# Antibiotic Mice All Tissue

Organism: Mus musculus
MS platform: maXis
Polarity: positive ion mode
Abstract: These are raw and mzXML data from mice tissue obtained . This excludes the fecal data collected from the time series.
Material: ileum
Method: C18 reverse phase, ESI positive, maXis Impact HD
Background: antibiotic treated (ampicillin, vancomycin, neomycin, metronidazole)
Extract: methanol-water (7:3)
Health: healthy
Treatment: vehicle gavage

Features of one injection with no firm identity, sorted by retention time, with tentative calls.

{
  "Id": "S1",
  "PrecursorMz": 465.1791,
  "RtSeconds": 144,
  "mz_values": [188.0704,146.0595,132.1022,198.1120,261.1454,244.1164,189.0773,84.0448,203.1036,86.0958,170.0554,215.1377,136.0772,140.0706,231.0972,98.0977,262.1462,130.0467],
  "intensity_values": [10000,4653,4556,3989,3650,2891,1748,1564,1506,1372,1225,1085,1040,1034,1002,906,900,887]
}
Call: Low-mass fragments fit 140.0706 C7H10NO2+, 132.1022 C6H14NO2+, 86.0958 C5H12N+, 84.0448 C4H6NO+.

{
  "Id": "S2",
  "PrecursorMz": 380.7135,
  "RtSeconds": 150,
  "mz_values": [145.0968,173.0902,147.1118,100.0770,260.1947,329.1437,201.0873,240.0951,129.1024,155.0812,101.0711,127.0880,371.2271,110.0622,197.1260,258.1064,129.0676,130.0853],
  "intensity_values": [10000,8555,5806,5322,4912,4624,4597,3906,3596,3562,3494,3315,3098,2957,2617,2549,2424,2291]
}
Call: Low-mass fragments fit 147.1118 C6H15N2O2+, 129.1024 C6H13N2O+, 101.0711 C4H9N2O+.

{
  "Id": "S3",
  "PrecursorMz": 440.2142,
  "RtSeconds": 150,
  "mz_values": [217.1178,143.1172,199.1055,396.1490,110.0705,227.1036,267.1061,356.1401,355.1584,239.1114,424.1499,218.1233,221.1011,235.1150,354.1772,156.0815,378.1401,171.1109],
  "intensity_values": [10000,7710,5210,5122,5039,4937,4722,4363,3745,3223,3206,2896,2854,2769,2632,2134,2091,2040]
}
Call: Low-mass fragments fit 110.0705 C5H8N3+.

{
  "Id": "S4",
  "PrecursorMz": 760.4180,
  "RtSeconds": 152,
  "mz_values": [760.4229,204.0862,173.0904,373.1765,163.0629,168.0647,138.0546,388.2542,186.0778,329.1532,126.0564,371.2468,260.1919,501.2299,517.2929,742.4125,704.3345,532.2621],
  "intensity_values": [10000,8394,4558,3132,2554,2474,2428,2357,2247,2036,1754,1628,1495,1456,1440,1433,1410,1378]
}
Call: Not annotated.

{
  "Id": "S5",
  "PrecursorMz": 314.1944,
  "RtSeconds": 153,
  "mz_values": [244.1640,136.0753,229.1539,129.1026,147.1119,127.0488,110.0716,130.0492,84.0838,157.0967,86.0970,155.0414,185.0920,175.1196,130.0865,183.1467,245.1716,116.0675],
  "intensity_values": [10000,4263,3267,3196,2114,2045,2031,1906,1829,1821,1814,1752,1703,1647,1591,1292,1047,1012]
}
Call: Low-mass fragments fit 147.1119 C6H15N2O2+, 130.0865 C6H12NO2+, 130.0492 C5H8NO3+, 129.1026 C6H13N2O+, 86.0970 C5H12N+.

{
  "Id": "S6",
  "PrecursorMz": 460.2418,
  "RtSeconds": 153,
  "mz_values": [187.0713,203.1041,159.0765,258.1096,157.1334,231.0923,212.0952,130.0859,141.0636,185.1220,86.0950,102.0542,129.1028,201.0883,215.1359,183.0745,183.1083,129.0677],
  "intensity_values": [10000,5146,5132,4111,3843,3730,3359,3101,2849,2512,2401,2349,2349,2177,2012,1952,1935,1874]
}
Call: Low-mass fragments fit 157.1334 C8H17N2O+, 129.1028 C6H13N2O+, 102.0542 C4H8NO2+.

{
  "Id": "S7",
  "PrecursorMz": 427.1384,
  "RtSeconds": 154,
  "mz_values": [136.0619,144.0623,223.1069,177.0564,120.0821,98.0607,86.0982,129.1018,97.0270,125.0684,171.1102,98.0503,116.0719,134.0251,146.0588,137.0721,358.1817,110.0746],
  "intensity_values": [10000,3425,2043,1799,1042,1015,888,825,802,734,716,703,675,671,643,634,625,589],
  "label": ["C5H6N5+","","C11H15N2O3+","","","C5H8NO+","","C6H13N2O+","","","","","","","C9H8NO+","","",""]
}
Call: C16H23N6O6S+; most likely C16H22N6O6S as [M+H]+. No structure assigned. This scan alone may not settle the call.
Ranked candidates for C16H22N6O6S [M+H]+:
- CC(=O)NC(CCSCC1OC(n2cnc3c(N)ncnc32)C(O)C1O)C(=O)O (in silico) 0.17
- not listed 0.83

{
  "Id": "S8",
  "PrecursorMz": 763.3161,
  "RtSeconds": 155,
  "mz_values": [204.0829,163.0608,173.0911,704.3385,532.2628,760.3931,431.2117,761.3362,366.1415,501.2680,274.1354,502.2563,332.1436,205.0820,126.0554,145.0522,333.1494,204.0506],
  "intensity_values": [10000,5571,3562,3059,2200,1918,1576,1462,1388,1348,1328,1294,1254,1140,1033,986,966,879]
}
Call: Low-mass fragments fit 173.0911 C7H13N2O3+, 126.0554 C6H8NO2+.

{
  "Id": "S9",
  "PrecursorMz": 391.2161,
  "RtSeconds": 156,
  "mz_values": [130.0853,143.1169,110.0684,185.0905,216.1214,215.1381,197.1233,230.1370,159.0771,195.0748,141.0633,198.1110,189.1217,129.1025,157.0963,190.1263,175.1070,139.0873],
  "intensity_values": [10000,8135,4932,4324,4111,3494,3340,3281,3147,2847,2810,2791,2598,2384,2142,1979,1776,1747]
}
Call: Low-mass fragments fit 129.1025 C6H13N2O+.

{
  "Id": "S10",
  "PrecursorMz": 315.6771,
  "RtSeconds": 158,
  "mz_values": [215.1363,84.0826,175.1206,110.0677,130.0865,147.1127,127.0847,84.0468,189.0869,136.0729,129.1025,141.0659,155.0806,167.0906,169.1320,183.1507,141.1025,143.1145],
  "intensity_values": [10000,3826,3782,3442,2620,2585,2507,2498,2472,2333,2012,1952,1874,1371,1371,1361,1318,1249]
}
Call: Unknown.

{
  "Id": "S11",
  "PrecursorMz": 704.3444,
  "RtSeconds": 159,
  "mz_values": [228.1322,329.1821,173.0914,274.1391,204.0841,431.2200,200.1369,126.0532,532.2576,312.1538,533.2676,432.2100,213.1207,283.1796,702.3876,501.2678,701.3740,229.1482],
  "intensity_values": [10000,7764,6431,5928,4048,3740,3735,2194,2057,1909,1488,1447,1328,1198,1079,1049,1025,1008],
  "label": ["","","C7H13N2O3+","","","","","C4H6N4O+•","","","","","C8H15N5O2+•","C18H23N2O+","","","",""]
}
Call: C29H50N7O13+; most likely C29H49N7O13 as [M+H]+. No structure assigned.

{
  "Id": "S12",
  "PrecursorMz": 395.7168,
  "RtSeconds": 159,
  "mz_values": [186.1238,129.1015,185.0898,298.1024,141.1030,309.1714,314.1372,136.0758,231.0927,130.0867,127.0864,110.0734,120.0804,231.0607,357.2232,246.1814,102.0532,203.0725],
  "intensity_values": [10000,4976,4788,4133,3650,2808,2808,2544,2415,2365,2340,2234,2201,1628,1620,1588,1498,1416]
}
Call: Low-mass fragments fit 136.0758 C8H10NO+, 130.0867 C6H12NO2+, 120.0804 C8H10N+.

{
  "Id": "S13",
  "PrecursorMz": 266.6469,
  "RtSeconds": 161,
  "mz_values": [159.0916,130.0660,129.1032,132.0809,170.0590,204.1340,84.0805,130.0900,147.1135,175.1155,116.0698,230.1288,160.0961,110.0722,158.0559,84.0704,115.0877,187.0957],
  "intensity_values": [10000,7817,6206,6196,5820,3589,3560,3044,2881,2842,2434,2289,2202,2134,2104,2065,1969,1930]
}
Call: No confident match or formula.

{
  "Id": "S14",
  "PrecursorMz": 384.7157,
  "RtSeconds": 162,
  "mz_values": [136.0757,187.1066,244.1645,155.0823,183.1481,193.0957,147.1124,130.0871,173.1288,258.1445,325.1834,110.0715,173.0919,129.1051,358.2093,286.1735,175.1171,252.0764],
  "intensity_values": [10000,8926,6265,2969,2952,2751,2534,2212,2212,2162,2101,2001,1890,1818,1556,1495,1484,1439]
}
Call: Low-mass fragments fit 136.0757 C8H10NO+.

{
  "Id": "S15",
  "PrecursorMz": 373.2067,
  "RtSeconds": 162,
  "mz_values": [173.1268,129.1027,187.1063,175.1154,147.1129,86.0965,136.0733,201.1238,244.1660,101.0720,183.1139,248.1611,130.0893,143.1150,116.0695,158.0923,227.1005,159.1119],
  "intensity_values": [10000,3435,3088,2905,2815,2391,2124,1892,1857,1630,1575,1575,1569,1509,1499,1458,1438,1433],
  "label": ["C8H17N2O2+","C6H13N2O+","C8H15N2O3+","","C6H15N2O2+","C5H12N+","","C9H17N2O3+","","","","","","","C5H10NO2+","C6H12N3O2+","C10H15N2O4+","C7H15N2O2+"]
}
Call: Best ion formula, uncertain: C16H29N4O6+.
